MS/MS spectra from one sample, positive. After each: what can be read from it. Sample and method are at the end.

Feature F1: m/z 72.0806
m/z 55.0541/100% = C4H7+ loss of NH3 | 57.0572/15% | 72.0807/83% = C4H10N+ precursor
Interpretation: Ion formula C4H10N+; adduct and structure open. Possibly formed in the source. RT = 9.7 min Energy setting: 50.

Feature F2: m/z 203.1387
m/z 60.0557/19% | 70.0650/100% = C4H8N+ loss of C5H11NO3 | 71.0492/20% = C4H7O+ loss of C5H12N2O2 | 86.0602/21% = C4H8NO+ loss of C5H11NO2 | 86.0965/19% = C5H12N+ loss of C4H7NO3 | 98.0602/24% = C5H8NO+ loss of C4H11NO2 | 100.0756/9% = C5H10NO+ loss of C4H9NO2 | 116.0707/14% = C5H10NO2+ loss of C4H9NO | 144.0657/31% = C6H10NO3+ loss of C3H9N | 158.0927/8% | 175.1186/24%
Interpretation: Tentative composition C9H19N2O3+. The spectrum may be mixed. RT = 9.7 min Energy setting: 50.

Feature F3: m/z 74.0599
m/z 40.1404/5% | 49.9339/5% | 56.0493/100% = C3H6N+ loss of H2O | 57.0334/44% = C3H5O+ loss of NH3 | 58.3534/5% | 64.0870/5% | 71.1193/5% | 74.0598/91% = C3H8NO+ precursor
Interpretation: Ion C3H8NO+, likely [M+H]+ of C3H7NO; structure open. RT = 9.7 min Energy setting: 50.
Possible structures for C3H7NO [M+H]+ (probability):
- Aminoacetone, CC(=O)CN 13%
- Propanamide, CCC(N)=O 8%
- 2-aminoprop-2-en-1-ol, C=C(N)CO 6%
- 3-Aminopropanal, NCCC=O 4%
- something else 69%

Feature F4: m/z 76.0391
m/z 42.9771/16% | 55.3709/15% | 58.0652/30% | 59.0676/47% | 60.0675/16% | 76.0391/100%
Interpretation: Tentative composition C2H6NO2+. A better scan would help confirm this. RT = 9.9 min Energy setting: 50.

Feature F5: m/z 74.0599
m/z 56.0045/4% | 56.0494/82% = C3H6N+ loss of H2O | 57.0334/38% = C3H5O+ loss of NH3 | 74.0599/100% = C3H8NO+ precursor
Interpretation: Ion C3H8NO+, likely [M+H]+ of C3H7NO; structure open. RT = 9.9 min Energy setting: 50.
Possible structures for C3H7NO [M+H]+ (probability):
- Aminoacetone, CC(=O)CN 46%
- something else 54%

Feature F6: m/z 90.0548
m/z 44.0494/100% = C2H6N+ loss of CH2O2 | 90.0548/3% = C3H8NO2+ precursor
Interpretation: Tentatively Alanine, CC(N)C(=O)O (C3H7NO2, [M+H]+). RT = 9.9 min Energy setting: 50.
Possible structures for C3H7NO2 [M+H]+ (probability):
- Alanine, CC(N)C(=O)O 51%
- Sarcosine, CNCC(=O)O 13%
- something else 36%

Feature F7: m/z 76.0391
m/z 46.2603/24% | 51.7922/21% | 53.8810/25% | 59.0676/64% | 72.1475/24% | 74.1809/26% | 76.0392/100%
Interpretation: Tentative composition C2H6NO2+. A better scan would help confirm this. Much of the strong signal is not assigned to this ion. RT = 10.0 min Energy setting: 50.

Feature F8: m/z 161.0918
m/z 42.3564/11% | 44.0494/100% = C2H6N+ loss of C4H7NO3 | 56.2118/12% | 56.2717/12% | 67.1536/12% | 132.8451/11%
Interpretation: Ion C6H13N2O3+, likely [M+H]+ of C6H12N2O3; structure open. A better scan would help confirm this. RT = 10.0 min Energy setting: 50.
Possible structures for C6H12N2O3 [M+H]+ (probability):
- Daminozide, CN(C)NC(=O)CCC(=O)O 31%
- something else 69%

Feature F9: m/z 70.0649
m/z 43.0541/1% = C3H7+ loss of HCN | 68.0494/1% | 70.0650/100% = C4H8N+ precursor
Interpretation: Ion formula C4H8N+; adduct and structure open. Possibly formed in the source. RT = 10.0 min Energy setting: 50.

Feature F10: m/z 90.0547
m/z 44.0494/100% = C2H6N+ loss of CH2O2 | 72.0807/4% | 90.0546/4% = C3H8NO2+ precursor
Interpretation: Tentatively Alanine, CC(N)C(=O)O (C3H7NO2, [M+H]+). Likely class: Carboxylic acids and derivatives. RT = 10.0 min Energy setting: 50.
Possible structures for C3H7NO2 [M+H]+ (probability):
- Alanine, CC(N)C(=O)O 51%
- Sarcosine, CNCC(=O)O 13%
- something else 36%

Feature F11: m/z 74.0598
m/z 53.8694/5% | 56.0494/90% = C3H6N+ loss of H2O | 57.0334/48% = C3H5O+ loss of NH3 | 74.0599/100% = C3H8NO+ precursor
Interpretation: Ion C3H8NO+, likely [M+H]+ of C3H7NO; structure open. RT = 10.0 min Energy setting: 50.
Possible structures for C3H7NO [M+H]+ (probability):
- Aminoacetone, CC(=O)CN 39%
- Propanamide, CCC(N)=O 9%
- 2-aminoprop-2-en-1-ol, C=C(N)CO 3%
- something else 49%

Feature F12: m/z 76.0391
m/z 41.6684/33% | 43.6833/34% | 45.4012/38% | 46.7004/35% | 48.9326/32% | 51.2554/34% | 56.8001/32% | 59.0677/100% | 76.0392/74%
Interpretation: Tentative composition C2H6NO2+. A better scan would help confirm this. Much of the strong signal is not assigned to this ion. RT = 10.0 min Energy setting: 50.

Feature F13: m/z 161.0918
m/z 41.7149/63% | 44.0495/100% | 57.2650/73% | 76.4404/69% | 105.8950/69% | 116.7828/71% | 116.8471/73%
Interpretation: Ion C6H13N2O3+, likely [M+H]+ of C6H12N2O3; structure open. Much of the strong signal is not assigned to this ion. RT = 10.0 min Energy setting: 50.

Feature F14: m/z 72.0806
m/z 55.0541/100% = C4H7+ loss of NH3 | 57.0572/17% | 72.0806/92% = C4H10N+ precursor
Interpretation: Ion formula C4H10N+; adduct and structure open. RT = 10.1 min Energy setting: 50.

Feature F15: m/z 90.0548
m/z 44.0494/100% = C2H6N+ loss of CH2O2
Interpretation: Ion C3H8NO2+, likely [M+H]+ of C3H7NO2; structure open. A better scan would help confirm this. RT = 10.1 min Energy setting: 50.
Possible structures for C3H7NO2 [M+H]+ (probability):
- Alanine, CC(N)C(=O)O 30%
- something else 70%

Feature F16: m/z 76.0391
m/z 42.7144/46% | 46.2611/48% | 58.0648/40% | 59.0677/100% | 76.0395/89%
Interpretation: Tentative composition C2H6NO2+. Much of the strong signal is not assigned to this ion. RT = 10.1 min Energy setting: 50.

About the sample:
Organism: Escherichia coli
MS platform: Thermo Orbitrap Exploris 240
This injection: strain: clinical isolate; material: culture supernatant; time: 2 h; treatment: untreated growth control; timepoint: 2h; sample source: E coli bacteria medium supernatant
Title: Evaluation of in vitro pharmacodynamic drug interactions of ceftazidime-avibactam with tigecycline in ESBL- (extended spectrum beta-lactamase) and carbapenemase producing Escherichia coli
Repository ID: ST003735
